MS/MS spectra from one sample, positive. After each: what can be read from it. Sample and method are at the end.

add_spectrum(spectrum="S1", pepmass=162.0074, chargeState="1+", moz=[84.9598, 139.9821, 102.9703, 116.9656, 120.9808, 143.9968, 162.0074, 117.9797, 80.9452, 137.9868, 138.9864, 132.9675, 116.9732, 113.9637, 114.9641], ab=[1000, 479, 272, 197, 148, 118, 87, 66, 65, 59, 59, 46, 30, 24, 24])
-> Reads as inorganic or metal-containing ion. Confidence 0.80. Observed at 10 s.

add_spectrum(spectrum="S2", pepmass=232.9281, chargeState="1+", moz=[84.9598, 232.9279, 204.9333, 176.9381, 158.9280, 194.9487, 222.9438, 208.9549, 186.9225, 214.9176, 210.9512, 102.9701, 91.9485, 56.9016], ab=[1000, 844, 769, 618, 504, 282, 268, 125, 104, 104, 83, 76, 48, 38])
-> Reads as inorganic or metal-containing ion. Confidence 0.80. Observed at 11 s.

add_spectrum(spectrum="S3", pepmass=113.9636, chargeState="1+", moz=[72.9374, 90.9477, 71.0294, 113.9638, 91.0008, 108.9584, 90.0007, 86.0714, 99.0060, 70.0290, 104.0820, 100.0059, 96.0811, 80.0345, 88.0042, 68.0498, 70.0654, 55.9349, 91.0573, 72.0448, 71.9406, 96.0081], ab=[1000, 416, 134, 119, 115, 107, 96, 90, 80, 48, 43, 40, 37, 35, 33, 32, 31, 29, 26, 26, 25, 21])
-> Likely iron adduct ion: FeC2H4NO+. Confidence 0.97. Observed at 13 s.

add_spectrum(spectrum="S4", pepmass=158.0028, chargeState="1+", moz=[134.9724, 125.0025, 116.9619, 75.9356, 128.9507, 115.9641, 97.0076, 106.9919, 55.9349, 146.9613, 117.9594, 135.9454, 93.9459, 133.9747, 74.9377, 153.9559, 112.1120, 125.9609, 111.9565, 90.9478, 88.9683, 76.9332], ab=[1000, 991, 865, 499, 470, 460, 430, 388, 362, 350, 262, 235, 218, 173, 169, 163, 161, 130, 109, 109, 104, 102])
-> Reads as inorganic or metal-containing ion. A better scan would help confirm this. Confidence 0.78. Observed at 13 s.

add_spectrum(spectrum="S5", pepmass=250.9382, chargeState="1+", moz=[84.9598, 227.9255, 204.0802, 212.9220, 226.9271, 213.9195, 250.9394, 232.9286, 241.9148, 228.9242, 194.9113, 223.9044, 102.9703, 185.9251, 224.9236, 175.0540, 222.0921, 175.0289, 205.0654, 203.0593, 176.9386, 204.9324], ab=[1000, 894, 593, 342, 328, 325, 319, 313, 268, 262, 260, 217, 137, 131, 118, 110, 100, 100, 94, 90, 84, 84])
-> Reads as inorganic or metal-containing ion. Confidence 0.80. Observed at 13 s.

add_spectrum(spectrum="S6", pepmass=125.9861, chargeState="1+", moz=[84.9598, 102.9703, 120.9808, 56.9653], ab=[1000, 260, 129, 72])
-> Likely calcium adduct ion: CaC3H4NO2+. Confidence 0.65. Observed at 13 s.

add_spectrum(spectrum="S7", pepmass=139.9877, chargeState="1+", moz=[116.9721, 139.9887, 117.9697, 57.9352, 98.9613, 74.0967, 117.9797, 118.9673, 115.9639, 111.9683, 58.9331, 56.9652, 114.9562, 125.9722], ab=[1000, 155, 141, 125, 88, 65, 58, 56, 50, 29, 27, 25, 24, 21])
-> Reads as inorganic or metal-containing ion. Confidence 0.80. Observed at 13 s.

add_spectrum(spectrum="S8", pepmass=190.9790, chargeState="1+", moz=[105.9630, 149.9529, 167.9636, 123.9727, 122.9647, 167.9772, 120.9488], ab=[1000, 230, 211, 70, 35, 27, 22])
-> Reads as inorganic or metal-containing ion. Confidence 0.80. Observed at 14 s.

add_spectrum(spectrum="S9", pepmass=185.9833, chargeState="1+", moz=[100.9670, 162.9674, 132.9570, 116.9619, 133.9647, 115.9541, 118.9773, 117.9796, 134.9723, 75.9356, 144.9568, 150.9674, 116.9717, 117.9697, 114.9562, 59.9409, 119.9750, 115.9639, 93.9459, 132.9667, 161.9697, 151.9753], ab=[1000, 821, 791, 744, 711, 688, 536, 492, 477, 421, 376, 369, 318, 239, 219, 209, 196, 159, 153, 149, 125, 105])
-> Reads as inorganic or metal-containing ion. Confidence 0.80. Observed at 14 s.

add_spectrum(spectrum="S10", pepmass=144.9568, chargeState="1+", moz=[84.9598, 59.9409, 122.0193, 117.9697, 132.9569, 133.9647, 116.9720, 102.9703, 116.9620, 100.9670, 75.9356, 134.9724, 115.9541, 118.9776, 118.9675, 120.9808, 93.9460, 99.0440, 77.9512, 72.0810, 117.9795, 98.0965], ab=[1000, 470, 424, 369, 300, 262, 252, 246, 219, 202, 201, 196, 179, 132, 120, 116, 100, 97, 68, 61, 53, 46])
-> Reads as inorganic or metal-containing ion. Confidence 0.80. Observed at 14 s.

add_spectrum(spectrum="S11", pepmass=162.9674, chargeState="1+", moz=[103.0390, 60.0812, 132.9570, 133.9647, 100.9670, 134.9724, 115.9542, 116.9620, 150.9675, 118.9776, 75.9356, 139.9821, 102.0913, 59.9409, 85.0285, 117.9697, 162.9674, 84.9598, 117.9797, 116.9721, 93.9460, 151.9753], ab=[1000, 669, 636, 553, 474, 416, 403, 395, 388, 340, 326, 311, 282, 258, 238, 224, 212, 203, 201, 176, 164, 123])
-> Reads as inorganic or metal-containing ion. A better scan would help confirm this. Confidence 0.78. Observed at 15 s.

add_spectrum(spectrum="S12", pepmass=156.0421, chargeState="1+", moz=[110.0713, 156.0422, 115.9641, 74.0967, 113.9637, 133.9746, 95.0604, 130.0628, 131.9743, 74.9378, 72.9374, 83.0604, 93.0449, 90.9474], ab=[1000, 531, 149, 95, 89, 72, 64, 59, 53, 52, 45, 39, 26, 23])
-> Reads as inorganic or metal-containing ion. A better scan would help confirm this. Confidence 0.78. Observed at 15 s.

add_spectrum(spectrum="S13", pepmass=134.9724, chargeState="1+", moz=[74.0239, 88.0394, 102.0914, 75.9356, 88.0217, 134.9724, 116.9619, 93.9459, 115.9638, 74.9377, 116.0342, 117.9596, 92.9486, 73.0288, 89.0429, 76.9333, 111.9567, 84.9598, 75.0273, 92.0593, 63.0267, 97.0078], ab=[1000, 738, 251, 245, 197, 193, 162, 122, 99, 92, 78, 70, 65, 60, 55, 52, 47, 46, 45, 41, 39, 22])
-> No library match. No formula scored well. Neutral losses: H2O to 116.9619. Observed at 15 s.

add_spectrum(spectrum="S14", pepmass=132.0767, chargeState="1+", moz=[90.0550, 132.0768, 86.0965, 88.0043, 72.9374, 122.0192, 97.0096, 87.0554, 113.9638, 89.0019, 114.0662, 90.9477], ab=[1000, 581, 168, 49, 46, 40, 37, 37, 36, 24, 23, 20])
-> Likely Creatine, CN(CC(=O)O)C(=N)N (C4H9N3O2, [M+H]+). Likely class: Carboxylic acids and derivatives. Confidence 0.88. Observed at 16 s.
Assigned peaks: 132.0768 precursor; 90.0550 C3H8NO2+ loss of CH2N2
Ranked candidates for C4H9N3O2 [M+H]+: Creatine, CN(CC(=O)O)C(=N)N (0.88); not listed (0.12)

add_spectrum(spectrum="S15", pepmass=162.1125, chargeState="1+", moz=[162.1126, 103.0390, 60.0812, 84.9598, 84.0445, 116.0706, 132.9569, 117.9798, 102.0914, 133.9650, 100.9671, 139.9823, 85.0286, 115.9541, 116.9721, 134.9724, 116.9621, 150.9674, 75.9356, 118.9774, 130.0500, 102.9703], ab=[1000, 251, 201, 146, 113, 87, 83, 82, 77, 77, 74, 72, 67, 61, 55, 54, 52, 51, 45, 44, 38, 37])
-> Ion formula C7H16NO3+; adduct and structure open. Observed at 16 s.

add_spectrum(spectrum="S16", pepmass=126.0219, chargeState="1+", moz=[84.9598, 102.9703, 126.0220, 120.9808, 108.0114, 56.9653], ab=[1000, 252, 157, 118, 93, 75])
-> Ion formula C2H8NO3S+; adduct and structure open. Some main peaks are unassigned, so the spectrum may be mixed. Observed at 16 s.

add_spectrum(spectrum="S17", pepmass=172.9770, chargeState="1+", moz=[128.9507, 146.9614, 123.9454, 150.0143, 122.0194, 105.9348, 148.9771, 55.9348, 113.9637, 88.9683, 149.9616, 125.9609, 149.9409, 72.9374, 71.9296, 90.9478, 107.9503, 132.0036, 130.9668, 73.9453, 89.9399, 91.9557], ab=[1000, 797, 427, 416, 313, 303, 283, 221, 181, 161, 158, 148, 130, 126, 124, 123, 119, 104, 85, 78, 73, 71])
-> Reads as inorganic or metal-containing ion. Confidence 0.80. Observed at 17 s.

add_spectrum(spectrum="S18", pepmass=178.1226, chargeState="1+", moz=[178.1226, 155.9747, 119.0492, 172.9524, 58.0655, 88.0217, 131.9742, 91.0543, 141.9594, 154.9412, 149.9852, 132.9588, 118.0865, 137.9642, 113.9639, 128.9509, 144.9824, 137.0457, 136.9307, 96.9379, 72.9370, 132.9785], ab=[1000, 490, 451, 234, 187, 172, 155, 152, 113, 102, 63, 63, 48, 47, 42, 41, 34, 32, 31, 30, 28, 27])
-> Ion formula C11H16NO+; adduct and structure open. Observed at 17 s.

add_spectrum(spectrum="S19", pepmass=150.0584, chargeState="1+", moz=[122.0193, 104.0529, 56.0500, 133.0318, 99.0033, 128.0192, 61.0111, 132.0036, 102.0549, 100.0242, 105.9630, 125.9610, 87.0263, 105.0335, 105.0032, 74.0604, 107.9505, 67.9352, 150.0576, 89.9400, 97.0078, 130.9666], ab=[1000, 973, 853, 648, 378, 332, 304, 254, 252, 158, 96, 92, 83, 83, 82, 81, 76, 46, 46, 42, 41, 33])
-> [M+H]+ of C5H11NO2S; best candidate, uncertain: Methionine, CSCCC(N)C(=O)O. Likely class: Carboxylic acids and derivatives. Confidence 0.62. Observed at 18 s.
Assigned peaks: 150.0576 precursor; 133.0318 C5H9O2S+ loss of NH3; 104.0529 C4H10NS+ loss of CH2O2; 102.0549 C4H8NO2+ loss of CH4S; 87.0263 C4H7S+ loss of CH5NO2; 74.0604 C3H8NO+ loss of C2H4OS; 61.0111 C2H5S+ loss of C3H7NO2; 56.0500 C3H6N+ loss of C2H6O2S
Ranked candidates for C5H11NO2S [M+H]+: Methionine, CSCCC(N)C(=O)O (0.62); not listed (0.38)

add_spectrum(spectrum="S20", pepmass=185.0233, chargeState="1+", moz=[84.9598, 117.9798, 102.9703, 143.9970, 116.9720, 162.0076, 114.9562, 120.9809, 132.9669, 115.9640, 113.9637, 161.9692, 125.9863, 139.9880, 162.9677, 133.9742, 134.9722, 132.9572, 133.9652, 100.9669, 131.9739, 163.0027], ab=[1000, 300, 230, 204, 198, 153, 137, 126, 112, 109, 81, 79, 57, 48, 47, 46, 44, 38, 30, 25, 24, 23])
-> Reads as inorganic or metal-containing ion. Confidence 0.80. Observed at 19 s.

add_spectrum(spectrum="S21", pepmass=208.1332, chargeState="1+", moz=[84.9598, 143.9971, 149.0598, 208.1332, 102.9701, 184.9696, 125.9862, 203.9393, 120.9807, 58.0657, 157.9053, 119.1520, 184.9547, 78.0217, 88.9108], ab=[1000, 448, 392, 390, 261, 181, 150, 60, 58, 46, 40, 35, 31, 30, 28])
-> Best ion formula, uncertain: C12H18NO2+. Some main peaks are unassigned, so the spectrum may be mixed. Observed at 20 s.

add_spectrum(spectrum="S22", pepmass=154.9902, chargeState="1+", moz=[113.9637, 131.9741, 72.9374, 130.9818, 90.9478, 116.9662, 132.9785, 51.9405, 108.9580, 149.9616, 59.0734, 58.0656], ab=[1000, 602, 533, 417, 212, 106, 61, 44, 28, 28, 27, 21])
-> Reads as inorganic or metal-containing ion. Confidence 0.80. Observed at 20 s.

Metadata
Sample metadata: a blank or control run
